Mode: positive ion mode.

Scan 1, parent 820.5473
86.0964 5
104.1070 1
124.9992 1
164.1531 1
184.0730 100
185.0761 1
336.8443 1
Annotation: Likely the lipid PC 38:7;O (C46H78NO9P, [M+H]+). Confidence 0.89. RT = 11.0 min Energy setting: 27.5.
Annotated peaks: 86.0964 = C5H12N+

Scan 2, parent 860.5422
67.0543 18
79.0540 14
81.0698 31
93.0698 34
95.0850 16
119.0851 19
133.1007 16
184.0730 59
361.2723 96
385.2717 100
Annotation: Likely formula C48H78NO10P ([M+H]+, ion C48H79NO10P+). Class: Glycerophospholipids. Confidence 0.90. RT = 11.1 min Energy setting: 27.5.
Annotated peaks: 361.2723 = C23H37O3+; 133.1007 = C10H13+; 119.0851 = C9H11+; 95.0850 = C7H11+; 93.0698 = C7H9+; 81.0698 = C6H9+; 79.0540 = C6H7+; 67.0543 = C5H7+

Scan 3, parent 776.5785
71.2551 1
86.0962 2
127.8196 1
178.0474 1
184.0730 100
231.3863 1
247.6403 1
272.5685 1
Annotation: A weak lead: PC 34:1;O, C42H82NO9P, [M+H]+. Confidence 0.67. RT = 11.2 min Energy setting: 27.5.

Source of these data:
Mass spectrometer: Thermo Q Exactive Orbitrap
Study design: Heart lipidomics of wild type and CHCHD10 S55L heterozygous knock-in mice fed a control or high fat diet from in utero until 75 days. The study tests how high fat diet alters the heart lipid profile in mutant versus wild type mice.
Method: positive mode
Run type: pooled QC
Run details: chromatography: Reversed phase; Imtakt Cadenza CD-C18 (150 x 2.1mm, 3um); material: Heart; sample source: Heart
Study: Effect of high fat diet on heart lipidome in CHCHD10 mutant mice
